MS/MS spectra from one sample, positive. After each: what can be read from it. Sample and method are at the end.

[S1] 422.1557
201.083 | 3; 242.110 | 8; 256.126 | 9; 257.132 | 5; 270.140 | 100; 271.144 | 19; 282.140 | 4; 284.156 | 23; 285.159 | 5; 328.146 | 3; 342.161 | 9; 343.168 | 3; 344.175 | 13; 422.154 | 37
[M+H]+ of C20H24FN3O4S; a weak lead is CC(C)c1nc(N(C)S(C)(=O)=O)nc(-c2ccc(F)cc2)c1C=CC1OCCO1 or something close to it. Retention time: 6.0 min.
Assigned peaks: 270.140: C16H17FN3+; 284.156: C17H19FN3+; 342.161: C19H21FN3O2+ (loss of CH4O2S); 422.154: C20H25FN3O4S+ precursor

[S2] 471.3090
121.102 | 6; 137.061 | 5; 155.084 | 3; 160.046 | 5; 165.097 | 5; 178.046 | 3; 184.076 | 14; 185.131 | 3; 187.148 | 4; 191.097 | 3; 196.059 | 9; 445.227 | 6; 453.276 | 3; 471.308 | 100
By mass alone: 137.061 C8H9O2+, 121.102 C9H13+. No formula scored well. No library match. Retention time: 5.6 min.

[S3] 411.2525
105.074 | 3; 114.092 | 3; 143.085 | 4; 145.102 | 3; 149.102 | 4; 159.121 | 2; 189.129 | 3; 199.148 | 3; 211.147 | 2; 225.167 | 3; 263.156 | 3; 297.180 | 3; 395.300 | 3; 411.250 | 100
Ion formula probably C24H36NaO4+. This scan alone may not settle the call. Retention time: 5.6 min.

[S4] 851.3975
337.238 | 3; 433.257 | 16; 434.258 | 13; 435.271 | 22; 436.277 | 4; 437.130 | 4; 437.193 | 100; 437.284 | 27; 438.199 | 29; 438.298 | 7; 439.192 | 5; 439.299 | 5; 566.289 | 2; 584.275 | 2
Ion formula probably C48H60NaO12+. Another ion of the same compound would help confirm this. Retention time: 5.7 min.
Assigned peaks: 433.257: C23H38NaO6+; 434.258: C30H35NaO+•; 437.193: C24H30NaO6+; 437.284: C32H37O+

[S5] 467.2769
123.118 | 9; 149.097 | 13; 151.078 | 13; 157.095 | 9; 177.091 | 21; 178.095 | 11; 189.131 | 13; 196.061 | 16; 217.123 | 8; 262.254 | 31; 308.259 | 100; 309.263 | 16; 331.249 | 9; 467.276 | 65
Ion formula probably C27H40NaO5+. Another ion of the same compound would help confirm this. Some main peaks are unassigned, so the spectrum may be mixed. Retention time: 5.8 min.

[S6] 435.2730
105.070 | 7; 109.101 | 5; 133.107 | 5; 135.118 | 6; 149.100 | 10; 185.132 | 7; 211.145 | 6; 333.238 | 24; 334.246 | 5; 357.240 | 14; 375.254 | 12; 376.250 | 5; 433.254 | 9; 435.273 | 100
Ion formula probably C23H40NaO6+. Retention time: 5.5 min.

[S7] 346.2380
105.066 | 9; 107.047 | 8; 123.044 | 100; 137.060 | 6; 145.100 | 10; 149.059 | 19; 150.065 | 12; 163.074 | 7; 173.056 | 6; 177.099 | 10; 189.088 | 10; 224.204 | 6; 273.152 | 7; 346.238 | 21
Ion formula probably C21H32NO3+. Retention time: 5.8 min.
Assigned peaks: 123.044: C7H7O2+; 137.060: C8H9O2+; 346.238: C21H32NO3+ precursor

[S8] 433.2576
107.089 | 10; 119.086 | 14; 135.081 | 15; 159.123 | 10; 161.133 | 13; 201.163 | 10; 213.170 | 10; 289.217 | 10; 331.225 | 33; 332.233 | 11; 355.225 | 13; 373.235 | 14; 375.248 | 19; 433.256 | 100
Ion formula probably C23H38NaO6+. Retention time: 5.7 min.

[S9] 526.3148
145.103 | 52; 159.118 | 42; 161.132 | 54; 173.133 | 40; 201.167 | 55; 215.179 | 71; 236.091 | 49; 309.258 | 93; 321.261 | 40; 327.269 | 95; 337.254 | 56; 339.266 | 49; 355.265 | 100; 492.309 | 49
By mass alone: 173.133 C13H17+. No formula scored well. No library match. Retention time: 5.5 min.

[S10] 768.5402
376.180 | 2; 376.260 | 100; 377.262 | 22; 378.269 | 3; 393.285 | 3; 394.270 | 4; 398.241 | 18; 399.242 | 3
[2M+NH4]+ of C21H33N3O3; best candidate, uncertain: CC(C)(C)C(=O)Nc1cc(NC(=O)C(C)(C)C)cc(NC(=O)C(C)(C)C)c1. Another ion of the same compound would help confirm this. Retention time: 5.3 min.
Assigned peaks: 376.260: C21H34N3O3+; 394.270: C21H36N3O4+

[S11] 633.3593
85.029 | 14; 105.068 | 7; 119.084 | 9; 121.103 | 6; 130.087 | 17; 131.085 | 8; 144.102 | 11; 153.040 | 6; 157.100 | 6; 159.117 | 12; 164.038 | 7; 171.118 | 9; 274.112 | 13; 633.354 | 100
By mass alone: 171.118 C13H15+, 159.117 C12H15+, 131.085 C10H11+, 130.087 C6H12NO2+, 85.029 C4H5O2+. No formula scored well. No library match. Retention time: 5.9 min.

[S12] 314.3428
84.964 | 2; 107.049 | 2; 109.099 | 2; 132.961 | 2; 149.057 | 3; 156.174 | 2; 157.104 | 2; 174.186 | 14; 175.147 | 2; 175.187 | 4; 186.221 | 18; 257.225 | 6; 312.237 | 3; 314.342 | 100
Composition C20H44NO+; not identified further. Retention time: 5.2 min.

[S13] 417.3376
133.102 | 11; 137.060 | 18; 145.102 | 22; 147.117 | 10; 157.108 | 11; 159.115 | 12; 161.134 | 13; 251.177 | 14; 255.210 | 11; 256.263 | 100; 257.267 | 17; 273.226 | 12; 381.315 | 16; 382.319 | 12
Ion C27H45O3+, likely [M+H]+ of C27H44O3; structure open. Some main peaks are unassigned, so the spectrum may be mixed. Retention time: 5.9 min.

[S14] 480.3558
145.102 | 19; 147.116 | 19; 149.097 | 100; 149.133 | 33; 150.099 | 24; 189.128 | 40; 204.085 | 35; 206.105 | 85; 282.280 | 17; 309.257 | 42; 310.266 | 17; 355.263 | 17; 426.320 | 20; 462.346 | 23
Neutral losses: H2O to 462.346. By mass alone: 149.133 C11H17+, 149.097 C10H13O+, 145.102 C11H13+. No formula scored well. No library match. Retention time: 5.6 min.

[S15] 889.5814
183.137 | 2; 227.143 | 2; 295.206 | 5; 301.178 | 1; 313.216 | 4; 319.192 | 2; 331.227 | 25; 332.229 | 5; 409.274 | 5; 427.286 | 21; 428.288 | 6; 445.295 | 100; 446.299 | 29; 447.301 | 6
Ion formula probably C54H81O10+. Retention time: 5.8 min.
Assigned peaks: 295.206: C21H27O+; 313.216: C21H29O2+; 331.227: C21H31O3+; 409.274: C27H37O3+; 427.286: C27H39O4+; 445.295: C27H41O5+

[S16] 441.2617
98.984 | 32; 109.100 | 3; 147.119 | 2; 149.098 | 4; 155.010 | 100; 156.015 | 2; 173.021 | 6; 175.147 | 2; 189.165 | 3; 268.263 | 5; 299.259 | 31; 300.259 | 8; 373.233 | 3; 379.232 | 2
Ion formula probably C20H42O8P+. This scan alone may not settle the call. Retention time: 6.2 min.
Assigned peaks: 98.984: H4O4P+; 155.010: C3H8O5P+; 173.021: C3H10O6P+; 299.259: C18H35O3+
Candidates for C20H41O8P [M+H]+, with the chance of each: CCCCCCCCCCCCCC(=O)OCC(O)COP(=O)(O)OCC(C)O (0.14); CCCCCCCCCCCCCCCC(=O)OC(COCO)COP(=O)(O)O (0.08); [(2R)-2-hydroperoxy-3-phosphonooxypropyl] heptadecanoate, CCCCCCCCCCCCCCCCC(=O)OCC(COP(=O)(O)O)OO (0.08); something else (0.70)

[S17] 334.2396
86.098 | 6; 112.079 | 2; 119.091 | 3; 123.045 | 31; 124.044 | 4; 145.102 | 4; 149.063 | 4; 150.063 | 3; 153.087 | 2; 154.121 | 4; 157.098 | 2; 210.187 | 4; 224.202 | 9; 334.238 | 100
Composition C20H32NO3+; not identified further. This scan alone may not settle the call. Retention time: 5.5 min.
Assigned peaks: 123.045: C7H7O2+; 224.202: C14H26NO+; 334.238: C20H32NO3+ precursor

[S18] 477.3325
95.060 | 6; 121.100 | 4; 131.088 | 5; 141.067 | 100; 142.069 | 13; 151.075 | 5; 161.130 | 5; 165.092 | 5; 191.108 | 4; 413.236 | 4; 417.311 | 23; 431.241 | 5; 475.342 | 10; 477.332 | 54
Ion formula probably C27H45N2O5+. Retention time: 5.4 min.
Assigned peaks: 95.060: C5H7N2+; 141.067: C6H9N2O2+; 151.075: C9H11O2+; 417.311: C25H41N2O3+ (loss of C2H4O2); 477.332: C27H45N2O5+ precursor

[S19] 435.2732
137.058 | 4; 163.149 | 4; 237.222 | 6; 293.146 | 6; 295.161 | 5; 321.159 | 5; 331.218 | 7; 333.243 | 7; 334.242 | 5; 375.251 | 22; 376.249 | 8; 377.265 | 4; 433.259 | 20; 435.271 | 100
Ion formula probably C23H40NaO6+. Retention time: 6.0 min.

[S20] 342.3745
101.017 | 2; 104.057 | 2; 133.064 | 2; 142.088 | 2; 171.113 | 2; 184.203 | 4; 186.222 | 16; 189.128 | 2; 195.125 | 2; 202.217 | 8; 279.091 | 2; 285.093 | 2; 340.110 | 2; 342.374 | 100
Ion formula probably C22H48NO+. Retention time: 6.0 min.

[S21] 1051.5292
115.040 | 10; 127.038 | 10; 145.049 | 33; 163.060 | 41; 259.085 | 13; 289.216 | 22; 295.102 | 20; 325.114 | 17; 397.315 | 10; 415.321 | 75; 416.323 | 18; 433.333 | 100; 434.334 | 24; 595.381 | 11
[M+H]+ of C50H82O23; a weak lead is Gitonin, CC1CCC2(OC1)OC1CC3C4CCC5CC(OC6OC(CO)C(OC7OC(CO)C(O)C(OC8OCC(O)C(O)C8O)C7OC7OC(CO)C(O)C(O)C7O)C(O)C6O)C(O)CC5(C)C4CCC3(C)C1C2C or something close to it. Class: Steroids and steroid derivatives. Retention time: 5.2 min.
Assigned peaks: 115.040: C5H7O3+; 145.049: C6H9O4+; 163.060: C6H11O5+; 289.216: C19H29O2+; 295.102: C11H19O9+; 325.114: C12H21O10+; 415.321: C27H43O3+; 433.333: C27H45O4+
Candidates for C50H82O23 [M+H]+, with the chance of each: Gitonin, CC1CCC2(OC1)OC1CC3C4CCC5CC(OC6OC(CO)C(OC7OC(CO)C(O)C(OC8OCC(O)C(O)C8O)C7OC7OC(CO)C(O)C(O)C7O)C(O)C6O)C(O)CC5(C)C4CCC3(C)C1C2C (0.12); something else (0.88)

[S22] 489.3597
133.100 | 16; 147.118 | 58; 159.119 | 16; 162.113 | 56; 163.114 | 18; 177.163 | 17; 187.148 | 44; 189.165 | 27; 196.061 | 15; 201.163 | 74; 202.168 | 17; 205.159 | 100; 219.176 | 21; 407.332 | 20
[M+H]+ of C30H48O5; a weak lead is euscaphic acid, CC1CCC2(C(=O)O)CCC3(C)C(=CCC4C5(C)CC(O)C(O)C(C)(C)C5CCC43C)C2C1(C)O or something close to it. Class: Prenol lipids. Retention time: 5.7 min.
Assigned peaks: 147.118: C11H15+; 177.163: C13H21+; 187.148: C14H19+; 189.165: C14H21+; 201.163: C15H21+; 205.159: C14H21O+; 407.332: C29H43O+ (loss of CH6O4)
Candidates for C30H48O5 [M+H]+, with the chance of each: euscaphic acid, CC1CCC2(C(=O)O)CCC3(C)C(=CCC4C5(C)CC(O)C(O)C(C)(C)C5CCC43C)C2C1(C)O (0.19); CC1(C)CCC2(C(=O)O)CCC3(C)C(=CCC4C5(C)CC(O)C(O)C(C)(C)C5CCC43C)C2(O)C1 (0.05); CC1CCC2(C(=O)O)CCC3(C)C(=CCC4C5(C)CC(O)OCC(C)(C)C5CCC43C)C2C1(C)O (0.04); CC1C(O)CC2(C(=O)O)CCC3(C)C(=CCC4C5(C)CC(O)C(O)C(C)(C)C5CCC43C)C2C1C (0.04); something else (0.68)

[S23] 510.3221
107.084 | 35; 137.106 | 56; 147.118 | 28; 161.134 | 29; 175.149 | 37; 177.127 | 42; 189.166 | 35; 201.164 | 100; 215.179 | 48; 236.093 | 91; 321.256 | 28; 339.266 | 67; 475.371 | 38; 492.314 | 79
Ion formula probably C31H44NO5+. This scan alone may not settle the call. Retention time: 6.2 min.

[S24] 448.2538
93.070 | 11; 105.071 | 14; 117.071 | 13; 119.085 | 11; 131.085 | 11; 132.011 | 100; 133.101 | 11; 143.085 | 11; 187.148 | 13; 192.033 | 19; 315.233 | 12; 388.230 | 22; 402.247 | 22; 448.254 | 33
Neutral losses: CH2O2 to 402.247. By mass alone: 133.101 C10H13+, 131.085 C10H11+, 119.085 C9H11+, 93.070 C7H9+. No formula scored well. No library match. Retention time: 6.1 min.

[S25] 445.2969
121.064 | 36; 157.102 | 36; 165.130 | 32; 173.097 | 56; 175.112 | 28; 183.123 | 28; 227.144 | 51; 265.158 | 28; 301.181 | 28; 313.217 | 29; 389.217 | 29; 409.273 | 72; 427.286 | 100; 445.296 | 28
Ion C27H41O5+, likely [M+H]+ of C27H40O5; structure open. Retention time: 5.3 min.
Assigned peaks: 121.064: C8H9O+; 157.102: C12H13+; 173.097: C12H13O+; 175.112: C12H15O+; 227.144: C16H19O+; 301.181: C19H25O3+; 313.217: C21H29O2+; 409.273: C27H37O3+ (loss of 2 H2O); 427.286: C27H39O4+ (loss of H2O); 445.296: C27H41O5+ precursor
Candidates for C27H40O5 [M+H]+, with the chance of each: CC1CCC2(OC1)OC1CC3C4CCC5=CC(O)C(O)CC5(C)C4CC(=O)C3(C)C1C2C (0.10); CC1CCC2(OC1)OC1CC3C4CCC5CC(=O)CCC5(C)C4CC(=O)C3(C)C1(O)C2C (0.05); something else (0.85)

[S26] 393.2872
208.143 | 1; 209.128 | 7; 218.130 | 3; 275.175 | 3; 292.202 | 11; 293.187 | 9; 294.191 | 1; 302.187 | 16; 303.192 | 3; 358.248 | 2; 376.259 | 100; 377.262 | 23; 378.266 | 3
[M+NH4]+ of C21H33N3O3; a weak lead is CC(C)(C)C(=O)Nc1cc(NC(=O)C(C)(C)C)cc(NC(=O)C(C)(C)C)c1 or something close to it. Retention time: 5.3 min.
Assigned peaks: 209.128: C11H17N2O2+; 292.202: C16H26N3O2+; 293.187: C16H25N2O3+; 302.187: C19H26O3+•; 376.259: C21H34N3O3+ (loss of NH3)
Candidates for C21H33N3O3 [M+NH4]+, with the chance of each: CC(C)(C)C(=O)Nc1cc(NC(=O)C(C)(C)C)cc(NC(=O)C(C)(C)C)c1 (0.39); N-[3,5-bis(2-methylbutanoylamino)phenyl]-2-methylbutanamide, CCC(C)C(=O)Nc1cc(NC(=O)C(C)CC)cc(NC(=O)C(C)CC)c1 (0.05); something else (0.56)

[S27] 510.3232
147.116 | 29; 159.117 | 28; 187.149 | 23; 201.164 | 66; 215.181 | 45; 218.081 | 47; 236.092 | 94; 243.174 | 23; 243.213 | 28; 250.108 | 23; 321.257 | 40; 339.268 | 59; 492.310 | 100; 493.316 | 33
Ion formula probably C31H44NO5+. Retention time: 5.7 min.
Assigned peaks: 159.117: C12H15+; 187.149: C14H19+; 201.164: C15H21+; 218.081: C12H12NO3+; 236.092: C12H14NO4+; 243.174: C17H23O+; 250.108: C13H16NO4+; 339.268: C24H35O+; 492.310: C31H42NO4+ (loss of H2O)
Candidates for C31H45NO6 [M+H-H2O]+, with the chance of each: CC(CCC(=O)Nc1ccc(O)c(C(=O)O)c1)C1CCC2C3CCC4CC(O)CCC4(C)C3CC(O)C12C (in silico) (0.20); something else (0.80)

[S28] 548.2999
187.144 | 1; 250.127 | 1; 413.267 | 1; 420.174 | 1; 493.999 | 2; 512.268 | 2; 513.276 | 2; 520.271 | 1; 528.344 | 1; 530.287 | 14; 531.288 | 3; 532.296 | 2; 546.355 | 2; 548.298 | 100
Ion formula probably C31H43NNaO6+. Retention time: 5.8 min.
Assigned peaks: 413.267: C24H38NaO4+; 530.287: C31H41NNaO5+ (loss of H2O); 548.298: C31H43NNaO6+ precursor

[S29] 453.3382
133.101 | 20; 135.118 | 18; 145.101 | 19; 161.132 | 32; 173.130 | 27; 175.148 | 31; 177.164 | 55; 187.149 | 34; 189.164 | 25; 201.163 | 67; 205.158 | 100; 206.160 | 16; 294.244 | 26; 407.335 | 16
[M+H-H2O]+ of C30H46O4; a weak lead is C=C(C)C1CCC2(C(=O)O)CCC3(C)C(CCC4C5(C)CCC(=O)C(C)(C)C5C(O)CC43C)C12 or something close to it. Retention time: 5.7 min.
Assigned peaks: 133.101: C10H13+; 145.101: C11H13+; 175.148: C13H19+; 177.164: C13H21+; 187.149: C14H19+; 189.164: C14H21+; 205.158: C14H21O+
Candidates, with the chance of each: C=C(C)C1CCC2(C(=O)O)CCC3(C)C(CCC4C5(C)CCC(=O)C(C)(C)C5C(O)CC43C)C12 as [M+H-H2O]+ (0.33); CC(C)C1C2CC3(CCC4(C)C(=CCC5C6(C)CCC(=O)C(C)(C)C6CCC54C)C13)C(=O)O2 as [M+H]+ (0.04); something else (0.63)

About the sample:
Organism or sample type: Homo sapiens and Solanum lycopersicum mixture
MS platform: maXis
Preparation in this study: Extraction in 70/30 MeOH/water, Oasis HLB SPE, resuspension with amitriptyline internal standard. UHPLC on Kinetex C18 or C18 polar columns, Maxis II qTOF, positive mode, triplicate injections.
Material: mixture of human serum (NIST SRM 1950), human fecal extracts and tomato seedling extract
Extract: 70/30 methanol/water, SPE Oasis HLB
Serum percent: 0
Project: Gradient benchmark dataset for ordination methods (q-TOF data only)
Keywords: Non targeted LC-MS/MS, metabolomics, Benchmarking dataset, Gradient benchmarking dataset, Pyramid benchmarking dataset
